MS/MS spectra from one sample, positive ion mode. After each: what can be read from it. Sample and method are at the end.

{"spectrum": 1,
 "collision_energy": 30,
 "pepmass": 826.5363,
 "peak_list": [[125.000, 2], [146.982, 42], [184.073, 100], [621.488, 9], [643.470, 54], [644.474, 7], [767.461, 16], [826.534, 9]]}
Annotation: Composition C46H78NNaO8P+; not identified further. This scan alone may not settle the call. Estimated probability 0.97. Retention time: 7.5 min.
Peaks: 146.982 = C2H5NaO4P+ | 621.488 = C41H65O4+ | 767.461 = C43H69NaO8P+ (C3H9N lost) | 826.534 = C46H78NNaO8P+ (precursor)

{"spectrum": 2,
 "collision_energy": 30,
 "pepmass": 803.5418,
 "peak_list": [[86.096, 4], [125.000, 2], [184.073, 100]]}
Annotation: Tentative composition C44H78NNaO8P+. The selected precursor is its M+1 isotope peak. Estimated probability 0.62. Retention time: 7.5 min.

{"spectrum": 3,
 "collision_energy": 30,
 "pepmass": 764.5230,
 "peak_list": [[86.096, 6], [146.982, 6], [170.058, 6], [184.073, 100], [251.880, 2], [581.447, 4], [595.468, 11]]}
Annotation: Tentatively CCC=CCC=CCC=CCCCCCCCC(=O)OC(COC(=O)CCCCC=CCC=CCC=CCCCCC)COP(=O)(O)OCCN(C)C or a related isomer (C43H74NO8P, [M+H]+). Estimated probability 0.51. Retention time: 7.5 min.
Peaks: 86.096 = C5H12N+ | 170.058 = C4H13NO4P+ | 184.073 = C5H15NO4P+ | 595.468 = C32H68O7P+

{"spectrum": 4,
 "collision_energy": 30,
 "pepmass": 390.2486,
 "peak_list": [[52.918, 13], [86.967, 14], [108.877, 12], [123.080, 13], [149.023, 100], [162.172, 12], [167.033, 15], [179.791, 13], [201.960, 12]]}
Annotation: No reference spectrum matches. No confident formula. Small ions: 167.033 C8H7O4+, 123.080 C8H11O+. Retention time: 7.5 min.

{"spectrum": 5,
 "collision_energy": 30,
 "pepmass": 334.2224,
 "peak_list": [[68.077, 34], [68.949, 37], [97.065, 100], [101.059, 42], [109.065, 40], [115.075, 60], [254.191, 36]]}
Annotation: Tentative composition C16H32NO6+. Estimated probability 0.52. The spectrum may be mixed. Retention time: 7.5 min.
Peaks: 97.065 = C6H9O+ | 101.059 = C5H9O2+ | 109.065 = C7H9O+ | 115.075 = C6H11O2+

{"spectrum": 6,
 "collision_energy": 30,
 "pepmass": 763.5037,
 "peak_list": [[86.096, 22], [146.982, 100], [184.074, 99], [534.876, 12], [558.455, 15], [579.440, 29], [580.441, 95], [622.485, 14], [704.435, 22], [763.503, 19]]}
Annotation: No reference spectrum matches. No confident formula. Precursor loses C2H8NO4P to 622.485. Small ions: 86.096 C5H12N+. Retention time: 7.5 min.

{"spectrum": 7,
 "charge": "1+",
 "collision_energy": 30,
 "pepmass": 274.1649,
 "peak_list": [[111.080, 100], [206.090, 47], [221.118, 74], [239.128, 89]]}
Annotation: Tentative composition C13H24NO5+. Estimated probability 0.60. Retention time: 7.5 min.
Peaks: 111.080 = C7H11O+ | 221.118 = C13H17O3+ (2 H2O + NH3 lost)

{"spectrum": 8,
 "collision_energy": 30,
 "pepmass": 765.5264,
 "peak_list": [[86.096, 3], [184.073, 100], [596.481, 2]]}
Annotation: C43H75NO8P+; most likely C43H74NO8P as [M+H]+. No structure assigned. The selected precursor is its M+1 isotope peak. Estimated probability 0.86. Retention time: 7.5 min.

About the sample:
Species: Caenorhabditis elegans
Instrument: Thermo Orbitrap ID-X Tribrid
Sample metadata: genotype: wild type; time: day 1 adult; material: whole worms (day 1 adults); method: positive mode lipidomics, C18; medium: NGM plates with OP50, 51 mM NaCl; chromatography: Reversed phase; Thermo Accucore Vanquish C18+ UHPLC (100 x 2.1mm, 1.5um)
Title: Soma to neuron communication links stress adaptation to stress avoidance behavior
